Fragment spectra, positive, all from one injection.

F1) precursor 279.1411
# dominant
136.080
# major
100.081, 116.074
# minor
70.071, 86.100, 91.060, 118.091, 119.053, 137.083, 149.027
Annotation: Tentative composition C19H19O2+. The call may need more than this one scan. Some main peaks are unassigned, so the spectrum may be mixed. Retention 144 s.

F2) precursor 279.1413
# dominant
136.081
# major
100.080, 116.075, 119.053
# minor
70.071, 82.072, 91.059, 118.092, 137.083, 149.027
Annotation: Tentative composition C19H19O2+. The call may need more than this one scan. Some main peaks are unassigned, so the spectrum may be mixed. Retention 145 s.

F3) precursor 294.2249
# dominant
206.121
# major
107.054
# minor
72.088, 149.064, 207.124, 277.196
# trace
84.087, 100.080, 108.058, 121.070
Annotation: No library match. Formula candidates: C13H32N3O2S+ (score 0.28, explains 60%). Retention 150 s.

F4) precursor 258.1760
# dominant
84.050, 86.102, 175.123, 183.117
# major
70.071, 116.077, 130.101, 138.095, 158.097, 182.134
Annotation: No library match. Formula: undetermined. Retention 165 s.

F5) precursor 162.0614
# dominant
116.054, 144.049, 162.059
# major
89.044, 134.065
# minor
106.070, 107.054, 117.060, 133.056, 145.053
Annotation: Ion C6H12NO2S+, likely [M+H]+ of C6H11NO2S; structure open. Confidence 0.83. Retention 173 s.
Assigned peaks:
162.059 precursor
144.049 C6H10NOS+
134.065 C5H12NOS+
116.054 C5H10NS+
107.054 C4H11OS+
106.070 C4H12NS+
89.044 C4H9S+

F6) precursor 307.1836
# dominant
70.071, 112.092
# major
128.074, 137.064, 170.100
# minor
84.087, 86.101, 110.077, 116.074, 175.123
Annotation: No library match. Formula: undetermined. Retention 184 s.

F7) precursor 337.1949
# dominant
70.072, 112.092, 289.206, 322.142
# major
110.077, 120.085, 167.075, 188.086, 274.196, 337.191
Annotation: Probably not a sample metabolite as such: calcium adduct ion, CaC14H35NO3S+. Confidence 0.59. Retention 191 s.

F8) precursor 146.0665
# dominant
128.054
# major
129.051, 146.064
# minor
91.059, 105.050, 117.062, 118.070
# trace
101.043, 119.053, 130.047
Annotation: Ion C6H12NOS+, likely [M+H]+ of C6H11NOS; structure open. Confidence 0.88. Retention 196 s.
Assigned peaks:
146.064 precursor
128.054 C6H10NS+
118.070 C5H12NS+
91.059 C4H11S+

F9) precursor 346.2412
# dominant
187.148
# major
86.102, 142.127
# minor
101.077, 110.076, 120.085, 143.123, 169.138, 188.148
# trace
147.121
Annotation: Tentative composition C21H32NO3+. This scan alone may not settle the call. Confidence 0.51. Retention 204 s.
Assigned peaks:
187.148 C14H19+

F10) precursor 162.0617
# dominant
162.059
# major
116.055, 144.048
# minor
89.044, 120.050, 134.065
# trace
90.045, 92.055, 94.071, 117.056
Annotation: Ion C6H12NO2S+, likely [M+H]+ of C6H11NO2S; structure open. Confidence 0.85. Retention 207 s.
Assigned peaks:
162.059 precursor
144.048 C6H10NOS+
134.065 C5H12NOS+
120.050 C4H10NOS+
116.055 C5H10NS+

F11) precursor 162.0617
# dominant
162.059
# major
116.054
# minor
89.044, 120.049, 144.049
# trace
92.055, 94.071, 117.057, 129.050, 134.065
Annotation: Ion C6H12NO2S+, likely [M+H]+ of C6H11NO2S; structure open. Confidence 0.85. Retention 209 s.
Assigned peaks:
162.059 precursor
144.049 C6H10NOS+
134.065 C5H12NOS+
120.049 C4H10NOS+
116.054 C5H10NS+
92.055 C3H10NS+
89.044 C4H9S+

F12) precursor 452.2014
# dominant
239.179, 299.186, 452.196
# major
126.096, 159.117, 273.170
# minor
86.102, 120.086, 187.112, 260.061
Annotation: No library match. Formula candidates: C25H30N3O3S+ (score 0.20, explains 74%). Retention 219 s.

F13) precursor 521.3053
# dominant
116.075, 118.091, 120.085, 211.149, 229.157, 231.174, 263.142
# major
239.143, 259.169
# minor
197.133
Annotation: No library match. Formula: undetermined. Retention 229 s.

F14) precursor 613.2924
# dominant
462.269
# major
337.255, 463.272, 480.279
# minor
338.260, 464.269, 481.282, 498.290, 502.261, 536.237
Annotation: Ion C26H49N2O10S2+, likely [M+NH4]+ of C26H45NO10S2; structure open. Confidence 0.71. Retention 252 s.
Assigned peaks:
536.237 C24H42NO8S2+
Possible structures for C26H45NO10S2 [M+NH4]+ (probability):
3-Sulfocholyltaurine, CC(CCC(=O)NCCS(=O)(=O)O)C1CCC2C3C(O)CC4CC(OS(=O)(=O)O)CCC4(C)C3CC(O)C12C: 0.42
CC(CCC(=O)NCCS(=O)(=O)O)C1CCC2C3C(OS(=O)(=O)O)CC4CC(O)CCC4(C)C3CC(O)C12C: 0.06
not listed: 0.52

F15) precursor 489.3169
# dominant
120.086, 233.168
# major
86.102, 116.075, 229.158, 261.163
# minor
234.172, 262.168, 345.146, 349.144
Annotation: Tentative composition C31H41N2O3+. The call may need more than this one scan. Confidence 0.61. Retention 255 s.
Assigned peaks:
229.158 C16H21O+

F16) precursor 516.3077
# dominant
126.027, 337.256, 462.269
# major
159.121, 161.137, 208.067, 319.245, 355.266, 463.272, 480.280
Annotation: The ion is C26H46NO7S+. Confidence 1.00. Retention 256 s.
Assigned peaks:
480.280 C26H42NO5S+
462.269 C26H40NO4S+
161.137 C9H21S+
159.121 C9H19S+

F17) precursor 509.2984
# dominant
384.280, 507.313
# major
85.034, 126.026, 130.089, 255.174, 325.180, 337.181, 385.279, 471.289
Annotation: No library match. Formula: undetermined. Retention 268 s.

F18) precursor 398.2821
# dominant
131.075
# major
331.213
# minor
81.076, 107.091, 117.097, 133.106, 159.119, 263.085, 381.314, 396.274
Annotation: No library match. Formula: undetermined. Fragments with one fitting formula: 159.119 C12H15+. Retention 269 s.

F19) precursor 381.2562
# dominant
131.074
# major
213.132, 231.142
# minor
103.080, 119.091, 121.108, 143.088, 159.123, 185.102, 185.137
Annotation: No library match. Formula: undetermined. Retention 271 s.

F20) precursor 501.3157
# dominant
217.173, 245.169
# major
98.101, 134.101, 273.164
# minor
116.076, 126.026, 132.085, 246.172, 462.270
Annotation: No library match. Formula candidates: C29H45N2O3S+ (score 0.11, explains 82%). Retention 280 s.

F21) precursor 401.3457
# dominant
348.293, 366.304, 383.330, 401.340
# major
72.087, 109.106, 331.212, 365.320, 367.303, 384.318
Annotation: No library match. Formula: undetermined. Neutral losses: NH3 to 384.318. Retention 288 s.

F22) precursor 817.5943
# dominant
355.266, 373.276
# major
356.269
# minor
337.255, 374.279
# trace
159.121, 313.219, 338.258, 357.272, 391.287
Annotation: Tentative composition C48H81O10+. This scan alone may not settle the call. Confidence 0.82. Retention 305 s.
Assigned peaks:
373.276 C24H37O3+
355.266 C24H35O2+
337.255 C24H33O+
Possible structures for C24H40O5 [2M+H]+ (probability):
Muricholic acid, CC(CCC(=O)O)C1CCC2C3C(O)C(O)C4CC(O)CCC4(C)C3CCC12C: 0.30
CC(CCC(=O)O)C1CCC2C3C(O)CC4CC(O)CCC4(C)C3C(O)CC12C: 0.05
not listed: 0.65

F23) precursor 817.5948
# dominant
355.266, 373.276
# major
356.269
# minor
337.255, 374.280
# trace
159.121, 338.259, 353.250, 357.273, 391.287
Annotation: The ion is C48H81O10+. This scan alone may not settle the call. Confidence 0.91. Retention 307 s.
Assigned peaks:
391.287 C24H39O4+
373.276 C24H37O3+
355.266 C24H35O2+
337.255 C24H33O+
Possible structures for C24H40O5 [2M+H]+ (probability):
Muricholic acid, CC(CCC(=O)O)C1CCC2C3C(O)C(O)C4CC(O)CCC4(C)C3CCC12C: 0.30
CC(CCC(=O)O)C1CCC2C3C(O)CC4CC(O)CCC4(C)C3C(O)CC12C: 0.06
not listed: 0.64

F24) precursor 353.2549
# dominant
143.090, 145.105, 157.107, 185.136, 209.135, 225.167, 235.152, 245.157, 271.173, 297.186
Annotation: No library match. Formula candidates: C21H37O2S+ (score 0.22, explains 90%). Retention 312 s.

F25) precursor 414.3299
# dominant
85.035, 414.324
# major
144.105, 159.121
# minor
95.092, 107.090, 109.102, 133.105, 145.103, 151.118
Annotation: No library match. Formula: undetermined. Fragments with one fitting formula: 145.103 C11H13+, 109.102 C8H13+. Retention 320 s.

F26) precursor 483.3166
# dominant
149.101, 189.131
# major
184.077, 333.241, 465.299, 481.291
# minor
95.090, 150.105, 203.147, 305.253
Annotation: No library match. Formula: undetermined. Retention 365 s.

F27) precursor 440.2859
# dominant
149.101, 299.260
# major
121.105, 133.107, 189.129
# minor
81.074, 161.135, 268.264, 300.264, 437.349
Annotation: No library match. Formula candidates: C24H42NO4S+ (score 0.38, explains 68%). Retention 380 s.

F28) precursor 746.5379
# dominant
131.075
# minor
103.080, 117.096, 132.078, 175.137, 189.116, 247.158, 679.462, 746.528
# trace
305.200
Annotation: Tentative composition C36H76NO14+. Confidence 0.83. Retention 384 s.
Assigned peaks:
746.528 precursor
679.462 C35H67O12+

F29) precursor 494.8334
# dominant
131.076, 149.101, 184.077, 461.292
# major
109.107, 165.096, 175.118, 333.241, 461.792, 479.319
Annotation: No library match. Formula: undetermined. Retention 385 s.

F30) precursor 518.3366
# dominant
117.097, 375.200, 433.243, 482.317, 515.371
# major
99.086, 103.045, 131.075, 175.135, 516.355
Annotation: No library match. Formula: undetermined. Neutral losses: 2 H2O to 482.317. Retention 430 s.

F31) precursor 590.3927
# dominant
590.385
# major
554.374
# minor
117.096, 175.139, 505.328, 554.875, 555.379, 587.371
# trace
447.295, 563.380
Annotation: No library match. Formula: undetermined. Neutral losses: HCN to 563.380, 2 H2O to 554.374. Retention 499 s.

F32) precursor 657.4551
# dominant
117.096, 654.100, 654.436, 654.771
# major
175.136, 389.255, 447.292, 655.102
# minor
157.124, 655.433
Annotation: Tentative composition C34H66NaO10+. The call may need more than this one scan. Some main peaks are unassigned, so the spectrum may be mixed. Retention 561 s.

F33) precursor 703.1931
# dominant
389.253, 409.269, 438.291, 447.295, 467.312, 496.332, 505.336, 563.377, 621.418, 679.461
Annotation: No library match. Formula: undetermined. Retention 688 s.

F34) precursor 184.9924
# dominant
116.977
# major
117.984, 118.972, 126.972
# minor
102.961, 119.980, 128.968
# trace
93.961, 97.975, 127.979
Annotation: Reads as inorganic or metal-containing ion. Confidence 0.80. Retention 746 s.

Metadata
Organism or sample type: Mus musculus
Acquired on: impact
Sample: material: feces; treatment: uninfected control; time: day 21 post-infection; latitude and longitude as deposited: 32.84 N, 117.26 W; extract: 50% methanol; health: healthy; infection phase: post; method: LC-MS C18 positive ESI, maXis Impact
Keywords: Chagas, fecal, Trypanosoma cruzi
